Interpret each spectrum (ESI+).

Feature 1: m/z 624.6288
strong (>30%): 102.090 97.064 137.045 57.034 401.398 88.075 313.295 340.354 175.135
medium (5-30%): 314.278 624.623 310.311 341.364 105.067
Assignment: Composition C40H82NO3+; not identified further. A better scan would help confirm this. Retention time: 11.0 min.

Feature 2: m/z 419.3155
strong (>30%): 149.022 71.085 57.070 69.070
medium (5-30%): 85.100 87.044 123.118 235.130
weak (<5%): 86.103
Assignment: Small ions: 87.044 C4H7O2+, 71.085 C5H11+, 69.070 C5H9+, 57.070 C4H9+. Retention time: 11.0 min.

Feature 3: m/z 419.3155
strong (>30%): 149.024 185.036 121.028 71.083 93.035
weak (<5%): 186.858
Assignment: Likely formula C26H42O4 ([M+H]+, ion C26H43O4+). Class: Benzene and substituted derivatives. A better scan would help confirm this. Confidence 0.93. Retention time: 11.0 min.
Annotated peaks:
- 149.024 C8H5O3+
- 121.028 C7H5O2+
Possible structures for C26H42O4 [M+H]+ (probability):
- Diisononyl phthalate, CC(C)CCCCCCOC(=O)c1ccccc1C(=O)OCCCCCCC(C)C, p=30%
- Bis(3,5,5-trimethylhexyl) phthalate, CC(CCOC(=O)c1ccccc1C(=O)OCCC(C)CC(C)(C)C)CC(C)(C)C, p=6%
- Octyl decyl phthalate, CCCCCCCCCCOC(=O)c1ccccc1C(=O)OCCCCCCCC, p=5%
- Dinonyl phthalate, CCCCCCCCCOC(=O)c1ccccc1C(=O)OCCCCCCCCC, p=3%
- CC(C)CCCCCCCOC(=O)c1ccccc1C(=O)OCCCCCC(C)C, p=3%
- none of these, p=53%

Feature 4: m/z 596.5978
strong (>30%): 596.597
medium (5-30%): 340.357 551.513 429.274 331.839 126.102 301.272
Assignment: Tentative composition C38H78NO3+. Retention time: 11.0 min.

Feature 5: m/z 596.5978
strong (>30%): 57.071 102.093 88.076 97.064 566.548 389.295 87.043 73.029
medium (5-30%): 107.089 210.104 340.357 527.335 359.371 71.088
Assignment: Tentative composition C38H78NO3+. Confidence 0.75. Retention time: 11.0 min.
Annotated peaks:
- 566.548 C36H72NO3+ loss of C2H6
- 340.357 C22H46NO+
- 97.064 C6H9O+
- 87.043 C4H7O2+
- 73.029 C3H5O2+
- 57.071 C4H9+

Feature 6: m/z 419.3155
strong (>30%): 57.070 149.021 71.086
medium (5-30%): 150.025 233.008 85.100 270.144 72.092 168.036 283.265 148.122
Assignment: Likely formula C26H42O4 ([M+H]+, ion C26H43O4+). A better scan would help confirm this. Confidence 0.78. Retention time: 11.0 min.
Annotated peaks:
- 85.100 C6H13+
- 71.086 C5H11+
- 57.070 C4H9+
Possible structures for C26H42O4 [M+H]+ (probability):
- Diisononyl phthalate, CC(C)CCCCCCOC(=O)c1ccccc1C(=O)OCCCCCCC(C)C, p=30%
- Octyl decyl phthalate, CCCCCCCCCCOC(=O)c1ccccc1C(=O)OCCCCCCCC, p=4%
- Dinonyl phthalate, CCCCCCCCCOC(=O)c1ccccc1C(=O)OCCCCCCCCC, p=3%
- none of these, p=63%

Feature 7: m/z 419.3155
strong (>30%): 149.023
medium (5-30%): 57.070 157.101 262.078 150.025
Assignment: Likely formula C26H42O4 ([M+H]+, ion C26H43O4+). Class: Benzene and substituted derivatives. Confidence 0.83. Retention time: 11.0 min.
Annotated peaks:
- 157.101 C12H13+
- 149.023 C8H5O3+
- 57.070 C4H9+
Possible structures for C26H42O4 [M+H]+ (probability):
- Diisononyl phthalate, CC(C)CCCCCCOC(=O)c1ccccc1C(=O)OCCCCCCC(C)C, p=30%
- Octyl decyl phthalate, CCCCCCCCCCOC(=O)c1ccccc1C(=O)OCCCCCCCC, p=4%
- Dinonyl phthalate, CCCCCCCCCOC(=O)c1ccccc1C(=O)OCCCCCCCCC, p=3%
- none of these, p=63%

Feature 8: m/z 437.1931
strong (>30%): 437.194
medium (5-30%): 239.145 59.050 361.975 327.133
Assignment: Tentative composition C24H30NaO6+. A better scan would help confirm this. Retention time: 11.0 min.

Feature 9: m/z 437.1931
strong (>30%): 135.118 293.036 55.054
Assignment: Tentative composition C24H30NaO6+. A better scan would help confirm this. Much of the strong signal is not assigned to this ion. Retention time: 11.0 min.

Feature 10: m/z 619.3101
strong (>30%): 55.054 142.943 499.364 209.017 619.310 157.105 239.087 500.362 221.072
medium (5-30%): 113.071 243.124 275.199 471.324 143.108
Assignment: Small ions: 113.071 C5H9N2O+, 55.054 C4H7+. Retention time: 11.0 min.

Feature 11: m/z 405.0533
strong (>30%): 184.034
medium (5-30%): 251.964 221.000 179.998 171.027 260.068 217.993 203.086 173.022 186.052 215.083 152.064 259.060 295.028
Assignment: Tentative composition C24H18ClS2+. A better scan would help confirm this. Confidence 0.74. Retention time: 11.0 min.
Annotated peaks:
- 203.086 C16H11+
- 184.034 C12H8S+•

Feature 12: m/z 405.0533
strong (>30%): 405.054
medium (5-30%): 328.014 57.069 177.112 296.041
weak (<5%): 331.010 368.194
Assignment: Tentative composition C24H18ClS2+. A better scan would help confirm this. Confidence 0.74. Retention time: 11.0 min.
Annotated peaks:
- 405.054 C24H18ClS2+ (precursor)
- 328.014 C18H13ClS2+•
- 296.041 C18H13ClS+•
- 57.069 C4H9+

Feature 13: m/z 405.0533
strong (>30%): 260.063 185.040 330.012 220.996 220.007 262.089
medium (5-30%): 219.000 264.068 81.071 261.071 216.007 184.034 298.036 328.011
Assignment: Tentative composition C24H18ClS2+. A better scan would help confirm this. Retention time: 11.0 min.

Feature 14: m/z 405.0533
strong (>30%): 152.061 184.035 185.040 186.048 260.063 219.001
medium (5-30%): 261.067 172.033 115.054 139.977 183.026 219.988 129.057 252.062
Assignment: Tentative composition C24H18ClS2+. Retention time: 11.0 min.

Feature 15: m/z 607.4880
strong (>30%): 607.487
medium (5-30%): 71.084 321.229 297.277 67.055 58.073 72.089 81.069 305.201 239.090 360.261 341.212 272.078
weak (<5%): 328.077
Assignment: Small ions: 71.084 C5H11+. Retention time: 11.0 min.

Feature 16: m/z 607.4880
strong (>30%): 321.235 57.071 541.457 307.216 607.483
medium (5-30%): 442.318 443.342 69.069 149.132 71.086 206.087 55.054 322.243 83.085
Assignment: Small ions: 149.132 C11H17+, 83.085 C6H11+, 71.086 C5H11+, 69.069 C5H9+, 55.054 C4H7+. Retention time: 11.0 min.

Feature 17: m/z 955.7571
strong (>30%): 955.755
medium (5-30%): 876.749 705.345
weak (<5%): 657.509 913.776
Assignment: Tentative composition C57H104NaO9+. Retention time: 11.0 min.
Annotated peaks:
- 955.755 C57H104NaO9+ (precursor)
- 876.749 C56H101NaO5+•
- 657.509 C41H69O6+

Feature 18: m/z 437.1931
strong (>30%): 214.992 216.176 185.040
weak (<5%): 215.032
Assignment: Tentative composition C24H30NaO6+. A better scan would help confirm this. Much of the strong signal is not assigned to this ion. Retention time: 11.1 min.

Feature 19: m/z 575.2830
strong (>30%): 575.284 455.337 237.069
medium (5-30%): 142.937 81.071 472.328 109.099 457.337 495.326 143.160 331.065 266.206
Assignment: Precursor loses SO3 to 495.326. Small ions: 81.071 C6H9+. Retention time: 11.1 min.

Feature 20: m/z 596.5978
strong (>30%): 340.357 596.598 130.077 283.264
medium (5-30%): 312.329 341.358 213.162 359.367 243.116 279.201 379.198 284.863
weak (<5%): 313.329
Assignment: Composition C38H78NO3+; not identified further. Retention time: 11.1 min.

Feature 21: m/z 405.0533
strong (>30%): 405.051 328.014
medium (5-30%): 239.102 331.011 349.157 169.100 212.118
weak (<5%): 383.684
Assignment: Tentative composition C24H18ClS2+. A better scan would help confirm this. Confidence 0.74. Retention time: 11.1 min.
Annotated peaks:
- 405.051 C24H18ClS2+ (precursor)
- 328.014 C18H13ClS2+•
- 169.100 C13H13+

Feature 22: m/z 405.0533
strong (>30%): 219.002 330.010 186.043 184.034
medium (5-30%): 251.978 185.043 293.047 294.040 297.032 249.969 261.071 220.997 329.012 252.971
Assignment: Tentative composition C24H18ClS2+. A better scan would help confirm this. Retention time: 11.1 min.

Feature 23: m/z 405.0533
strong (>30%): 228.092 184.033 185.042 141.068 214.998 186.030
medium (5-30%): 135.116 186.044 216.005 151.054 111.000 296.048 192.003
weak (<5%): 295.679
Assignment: Tentative composition C24H18ClS2+. A better scan would help confirm this. Confidence 0.74. Retention time: 11.1 min.
Annotated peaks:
- 228.092 C18H12+•
- 216.005 C12H8S2+•
- 214.998 C12H7S2+
- 185.042 C12H9S+
- 184.033 C12H8S+•
- 151.054 C12H7+
- 111.000 C6H4Cl+

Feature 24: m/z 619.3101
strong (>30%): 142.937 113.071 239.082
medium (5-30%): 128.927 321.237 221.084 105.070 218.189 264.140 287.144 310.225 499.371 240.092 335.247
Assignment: Small ions: 113.071 C5H9N2O+, 105.070 C8H9+. Retention time: 11.1 min.

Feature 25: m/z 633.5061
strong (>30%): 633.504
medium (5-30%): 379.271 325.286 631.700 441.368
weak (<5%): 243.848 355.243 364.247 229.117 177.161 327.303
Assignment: Tentative composition C34H69N2O8+. A better scan would help confirm this. Retention time: 11.1 min.

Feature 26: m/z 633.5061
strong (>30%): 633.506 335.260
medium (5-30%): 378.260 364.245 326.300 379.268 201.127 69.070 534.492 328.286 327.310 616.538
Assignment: Tentative composition C34H69N2O8+. A better scan would help confirm this. Confidence 0.61. Retention time: 11.1 min.
Annotated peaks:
- 633.506 C34H69N2O8+ (precursor)
- 379.268 C19H39O7+
- 335.260 C24H33N+•
- 328.286 C22H36N2+•
- 201.127 C14H17O+
- 69.070 C5H9+
Possible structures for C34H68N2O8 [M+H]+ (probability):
- rhizochalin, CC(N)C(O)CCCCCCCC(=O)CCCCCCCCCCCCCCC(OC1OC(CO)C(O)C(O)C1O)C(C)N, p=30%
- none of these, p=70%

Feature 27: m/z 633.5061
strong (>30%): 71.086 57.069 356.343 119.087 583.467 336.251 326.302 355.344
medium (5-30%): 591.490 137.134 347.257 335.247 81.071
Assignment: Tentative composition C34H69N2O8+. A better scan would help confirm this. Retention time: 11.1 min.

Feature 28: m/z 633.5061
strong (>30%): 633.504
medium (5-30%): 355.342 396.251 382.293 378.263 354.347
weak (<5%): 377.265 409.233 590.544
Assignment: Tentative composition C34H69N2O8+. A better scan would help confirm this. Retention time: 11.2 min.

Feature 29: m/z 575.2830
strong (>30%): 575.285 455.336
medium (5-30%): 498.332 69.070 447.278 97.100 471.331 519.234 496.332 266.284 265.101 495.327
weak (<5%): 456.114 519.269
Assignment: Precursor loses SO3 to 495.327. Small ions: 69.070 C5H9+. Retention time: 11.2 min.

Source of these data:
Sample origin: Tunicata
Acquired on: 6545 Q-TOF LC/MS
Preparation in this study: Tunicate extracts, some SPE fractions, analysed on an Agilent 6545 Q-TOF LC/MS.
Material: tunicate
Method: Agilent 6545 Q-TOF LC/MS
Data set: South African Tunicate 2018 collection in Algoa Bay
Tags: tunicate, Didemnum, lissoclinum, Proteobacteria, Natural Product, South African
